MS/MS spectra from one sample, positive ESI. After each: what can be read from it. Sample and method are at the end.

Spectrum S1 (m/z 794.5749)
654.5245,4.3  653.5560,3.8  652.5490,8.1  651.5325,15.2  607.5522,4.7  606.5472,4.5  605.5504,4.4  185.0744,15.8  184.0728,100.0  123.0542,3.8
Likely formula C45H80NO8P ([M+H]+, ion C45H81NO8P+). Class: Glycerophospholipids. A better scan would help confirm this. RT 8.7 min.

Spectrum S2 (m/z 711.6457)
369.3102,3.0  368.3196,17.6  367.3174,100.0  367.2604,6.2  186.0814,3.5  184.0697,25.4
Ion formula probably C42H88NaO6+. RT 9.4 min.

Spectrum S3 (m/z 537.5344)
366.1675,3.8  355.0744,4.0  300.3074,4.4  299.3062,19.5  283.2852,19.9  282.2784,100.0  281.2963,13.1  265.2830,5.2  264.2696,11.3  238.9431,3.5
[M+H]+ of C34H68N2O2; a weak lead is N-[2-(hexadecanoylamino)ethyl]hexadecanamide, CCCCCCCCCCCCCCCC(=O)NCCNC(=O)CCCCCCCCCCCCCCC or something close to it. RT 10.2 min.
Ranked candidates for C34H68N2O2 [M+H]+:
67% N-[2-(hexadecanoylamino)ethyl]hexadecanamide, CCCCCCCCCCCCCCCC(=O)NCCNC(=O)CCCCCCCCCCCCCCC
33% none of these

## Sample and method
Organism or sample type: Mus musculus
Acquired on: maXis
Method: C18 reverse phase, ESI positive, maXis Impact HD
Extract: methanol-water (7:3)
Material: esophagus
Treatment: gavage of Tyrosocholic acid
Background: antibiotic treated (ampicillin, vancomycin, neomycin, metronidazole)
Health: healthy
Data set: Antibiotic Mice All Tissue
